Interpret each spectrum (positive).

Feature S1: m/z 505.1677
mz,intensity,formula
505.168,999,precursor
344.119,11,
343.116,43,C17H20NaO6+ (loss of C6H10O5)
309.095,11,C13H18NaO7+ (loss of C10H12O4)
185.042,32,C6H10NaO5+
176.040,11,
175.037,150,C8H8NaO3+
140.068,7,
Result: C23H30NaO11+; most likely C23H30O11 as [M+Na]+. No structure assigned. It comes off at 1.0 min.
Structure candidates for C23H30O11 [M+Na]+, most likely first: COc1cc(C(CO)C(O)c2ccc(OC3OC(CO)C(O)C(O)C3O)c(OC)c2)ccc1O: 15%; other: 85%

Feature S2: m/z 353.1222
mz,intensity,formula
353.121,999,precursor
191.032,44,C8H8NaO4+ (loss of C7H14O4)
186.046,19,
185.042,317,C6H10NaO5+ (loss of C9H12O3)
179.034,11,
Result: [M+Na]+ of C15H22O8; a weak lead is COc1cc(CCO)ccc1OC1OC(CO)C(O)C(O)C1O or something close to it. Another ion of the same compound would help confirm this. It comes off at 1.0 min.

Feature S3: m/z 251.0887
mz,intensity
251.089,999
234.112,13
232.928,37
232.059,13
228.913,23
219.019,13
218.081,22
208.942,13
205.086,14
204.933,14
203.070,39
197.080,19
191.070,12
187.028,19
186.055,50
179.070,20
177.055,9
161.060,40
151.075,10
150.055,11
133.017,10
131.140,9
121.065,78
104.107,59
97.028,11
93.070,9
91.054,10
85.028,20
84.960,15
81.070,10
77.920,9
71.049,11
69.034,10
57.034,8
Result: The ion is C11H16NaO5+. Another ion of the same compound would help confirm this. It comes off at 1.0 min.

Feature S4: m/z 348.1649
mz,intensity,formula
260.023,11,
180.086,12,
171.101,16,
169.085,56,C9H13O3+ (loss of C6H13NO5)
169.050,124,C8H9O4+ (loss of C7H17NO4)
165.092,14,
153.091,10,
152.079,96,
151.075,999,C9H11O2+ (loss of C6H15NO6)
151.041,15,
145.049,47,C6H9O4+
127.039,19,
125.060,48,C7H9O2+
119.050,17,
111.080,17,
111.045,12,
109.028,14,
97.028,45,C5H5O2+
91.054,14,
86.031,10,
85.029,134,C4H5O2+
Result: Likely COc1cc(CCO)ccc1OC1OC(CO)C(O)C(O)C1O or a close isomer (C15H22O8, [M+NH4]+). Class: Organooxygen compounds. It comes off at 1.0 min.
Structure candidates for C15H22O8 [M+NH4]+, most likely first: COc1cc(CCO)ccc1OC1OC(CO)C(O)C(O)C1O: 12%; COc1cc(CCOC2OC(CO)C(O)C(O)C2O)ccc1O: 8%; COc1ccc(CCO)cc1OC1OC(CO)C(O)C(O)C1O (in silico): 3%; other: 77%

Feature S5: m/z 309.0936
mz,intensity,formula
309.093,999,precursor
274.093,78,
232.079,21,
197.044,34,C9H9O5+ (loss of C4H9NaO2)
179.034,24,C9H7O4+ (loss of C4H11NaO3)
167.034,72,C8H7O4+ (loss of C5H11NaO3)
164.160,18,
157.048,19,C5H10NaO4+ (loss of C8H8O3)
151.038,22,C8H7O3+ (loss of C5H11NaO4)
147.044,165,C9H7O2+ (loss of C4H11NaO5)
131.070,18,C6H11O3+ (loss of C7H7NaO4)
121.028,71,C7H5O2+ (loss of C6H13NaO5)
112.039,21,
85.028,87,C4H5O2+
Result: Ion formula probably C13H18NaO7+. It comes off at 1.1 min.

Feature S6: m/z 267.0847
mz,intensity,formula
267.084,244,precursor
249.076,23,
244.997,28,
235.059,137,C12H11O5+ (loss of CH4O)
217.049,26,
211.028,22,
207.065,93,C11H11O4+ (loss of C2H4O2)
194.053,106,
193.049,999,C10H9O4+ (loss of C3H6O2)
193.018,42,
180.066,27,
166.058,30,
165.055,700,C9H9O3+ (loss of C4H6O3)
162.029,22,
161.059,29,
150.031,50,
147.044,34,
137.059,25,
136.062,26,
124.087,33,
122.071,22,
120.921,20,
58.929,17,
Result: C13H15O6+; most likely C13H14O6 as [M+H]+. No structure assigned. It comes off at 1.1 min.
Structure candidates for C13H14O6 [M+H]+, most likely first: COC(=O)CC1OC(=O)c2c(OC)cc(OC)cc21: 8%; COC(=O)CC1OC(=O)c2c1ccc(OC)c2OC (in silico): 6%; other: 86%

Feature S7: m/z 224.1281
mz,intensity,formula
224.128,999,precursor
207.064,50,
200.972,123,
187.044,65,
179.070,63,C10H11O3+ (loss of C2H7N)
178.086,28,C10H12NO2+ (loss of C2H6O)
177.956,110,
177.007,105,
167.070,50,C9H11O3+ (loss of C3H7N)
165.055,503,C9H9O3+ (loss of C3H9N)
158.996,175,
156.982,26,
155.975,149,
151.075,29,C9H11O2+ (loss of C3H7NO)
151.039,85,C8H7O3+ (loss of C4H11N)
149.060,27,C9H9O2+ (loss of C3H9NO)
139.039,112,C7H7O3+ (loss of C5H11N)
137.060,49,
135.080,65,C9H11O+ (loss of C3H7NO2)
133.065,32,C9H9O+ (loss of C3H9NO2)
128.023,49,
123.080,59,C8H11O+ (loss of C4H7NO2)
121.065,231,C8H9O+ (loss of C4H9NO2)
119.049,58,C8H7O+ (loss of C4H11NO2)
116.986,102,
109.065,28,C7H9O+ (loss of C5H9NO2)
107.085,81,C8H11+ (loss of C4H7NO3)
107.049,50,C7H7O+ (loss of C5H11NO2)
98.975,182,
95.085,67,C7H11+ (loss of C5H7NO3)
95.049,49,C6H7O+ (loss of C6H11NO2)
93.070,328,C7H9+ (loss of C5H9NO3)
91.054,84,C7H7+ (loss of C5H11NO3)
79.054,117,C6H7+ (loss of C6H11NO3)
60.081,67,C3H10N+ (loss of C9H8O3)
58.066,108,C3H8N+ (loss of C9H10O3)
Result: Ion formula probably C12H18NO3+. It comes off at 1.1 min.

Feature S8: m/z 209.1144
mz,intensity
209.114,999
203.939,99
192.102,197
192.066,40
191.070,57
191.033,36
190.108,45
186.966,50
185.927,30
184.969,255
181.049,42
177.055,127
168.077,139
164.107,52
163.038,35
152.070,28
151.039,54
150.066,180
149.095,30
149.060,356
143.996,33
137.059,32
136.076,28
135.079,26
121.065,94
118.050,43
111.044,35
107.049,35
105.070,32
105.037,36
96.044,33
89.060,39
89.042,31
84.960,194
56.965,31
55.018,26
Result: Ion formula probably C10H18NaO3+. Another ion of the same compound would help confirm this. It comes off at 1.1 min.

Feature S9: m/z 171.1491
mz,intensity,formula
171.149,999,precursor
153.091,112,
153.055,134,
148.977,797,
142.147,173,
135.080,83,
135.044,112,
130.966,453,
130.061,130,
127.075,67,
126.091,71,C7H12NO+ (loss of C2H7N)
126.055,69,
125.961,166,
125.060,132,
121.065,93,
111.080,431,C7H11O+ (loss of C2H8N2)
111.044,291,
110.060,85,
109.065,75,
107.950,181,
107.086,106,C8H11+ (loss of CH8N2O)
100.112,482,C6H14N+ (loss of C3H5NO)
93.070,142,C7H9+ (loss of C2H10N2O)
89.940,113,
89.071,779,C3H9N2O+ (loss of C6H10)
88.953,131,
84.960,169,
83.086,188,C6H11+ (loss of C3H8N2O)
83.049,98,C5H7O+ (loss of C4H12N2)
81.070,95,C6H9+ (loss of C3H10N2O)
81.034,84,C5H5O+ (loss of C4H14N2)
79.054,118,C6H7+ (loss of C3H12N2O)
72.081,69,C4H10N+ (loss of C5H9NO)
72.045,495,C3H6NO+ (loss of C6H13N)
56.965,79,
55.055,117,C4H7+ (loss of C5H12N2O)
Result: C9H19N2O+; most likely C9H18N2O as [M+H]+. No structure assigned. It comes off at 1.1 min.

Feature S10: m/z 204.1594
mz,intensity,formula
188.071,138,
187.075,378,
181.966,78,
181.951,234,
169.086,95,
168.065,84,
163.940,348,
159.080,215,
146.961,89,
146.060,80,
141.091,96,C8H13O2+ (loss of C2H9NO)
139.982,268,
139.075,88,
138.055,216,
133.102,125,C10H13+ (loss of H9NO3)
128.951,108,
126.055,749,
109.065,109,C7H9O+ (loss of C3H13NO2)
108.081,309,
105.935,97,
97.065,226,C6H9O+ (loss of C4H13NO2)
97.028,110,C5H5O2+ (loss of C5H17NO)
96.044,115,
95.085,79,C7H11+ (loss of C3H11NO3)
93.070,999,C7H9+ (loss of C3H13NO3)
91.054,224,C7H7+ (loss of C3H15NO3)
85.029,88,C4H5O2+ (loss of C6H17NO)
84.960,231,
84.044,307,
83.049,115,C5H7O+ (loss of C5H15NO2)
81.070,97,C6H9+ (loss of C4H13NO3)
81.034,99,C5H5O+ (loss of C5H17NO2)
79.054,105,C6H7+ (loss of C4H15NO3)
71.049,111,C4H7O+ (loss of C6H15NO2)
60.045,451,
59.050,276,C3H7O+ (loss of C7H15NO2)
Result: Ion formula probably C10H22NO3+. It comes off at 1.1 min.

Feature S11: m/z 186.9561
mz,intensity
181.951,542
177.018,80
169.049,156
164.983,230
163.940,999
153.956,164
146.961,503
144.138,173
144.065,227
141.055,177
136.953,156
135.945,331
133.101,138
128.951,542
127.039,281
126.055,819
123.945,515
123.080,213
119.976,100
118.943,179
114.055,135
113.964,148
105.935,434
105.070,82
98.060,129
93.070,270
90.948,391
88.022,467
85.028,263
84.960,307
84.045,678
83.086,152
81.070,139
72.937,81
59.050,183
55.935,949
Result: Likely inorganic or metal-containing ion. It comes off at 1.1 min.

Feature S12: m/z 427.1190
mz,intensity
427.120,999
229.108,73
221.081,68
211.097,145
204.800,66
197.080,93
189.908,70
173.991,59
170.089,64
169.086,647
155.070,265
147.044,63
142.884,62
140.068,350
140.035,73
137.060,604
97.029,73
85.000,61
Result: Low-mass fragments fit 155.070 C8H11O3+, 140.035 C6H6NO3+, 97.029 C5H5O2+. Formula: undetermined. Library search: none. It comes off at 1.1 min.

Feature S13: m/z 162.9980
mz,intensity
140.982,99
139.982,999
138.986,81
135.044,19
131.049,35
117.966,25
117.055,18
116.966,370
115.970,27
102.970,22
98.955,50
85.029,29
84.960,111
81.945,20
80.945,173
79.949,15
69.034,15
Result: Likely inorganic or metal-containing ion. It comes off at 1.1 min.

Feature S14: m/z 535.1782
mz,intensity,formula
535.177,999,precursor
429.875,43,
373.127,117,C18H22NaO7+ (loss of C6H10O5)
323.865,38,
238.198,30,
175.037,310,C8H8NaO3+
113.933,32,
83.061,27,
77.031,26,
76.029,26,
Result: Ion formula probably C24H32NaO12+. It comes off at 1.1 min.

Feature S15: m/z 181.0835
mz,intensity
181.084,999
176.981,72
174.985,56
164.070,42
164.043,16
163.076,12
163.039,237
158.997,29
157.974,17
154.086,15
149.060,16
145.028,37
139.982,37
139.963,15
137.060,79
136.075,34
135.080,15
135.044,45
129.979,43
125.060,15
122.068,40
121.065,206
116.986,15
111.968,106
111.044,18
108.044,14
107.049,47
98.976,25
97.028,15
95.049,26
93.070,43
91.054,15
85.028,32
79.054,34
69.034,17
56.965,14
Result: Ion formula probably C8H14NaO3+. This scan alone may not settle the call. It comes off at 1.2 min.

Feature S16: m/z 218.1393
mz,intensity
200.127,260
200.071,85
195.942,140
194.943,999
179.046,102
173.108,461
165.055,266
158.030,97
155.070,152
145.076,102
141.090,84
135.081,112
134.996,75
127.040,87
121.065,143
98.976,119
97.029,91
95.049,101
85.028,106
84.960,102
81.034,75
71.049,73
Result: The ion is C10H20NO4+. This scan alone may not settle the call. It comes off at 1.2 min.

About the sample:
Sample origin: Mus musculus
Acquired on: Q Exactive
Preparation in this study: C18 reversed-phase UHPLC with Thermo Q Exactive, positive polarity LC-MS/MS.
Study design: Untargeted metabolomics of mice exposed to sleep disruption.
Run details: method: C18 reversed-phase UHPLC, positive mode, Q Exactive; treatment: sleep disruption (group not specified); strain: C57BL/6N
Project: ONR MouseStudy
Accession: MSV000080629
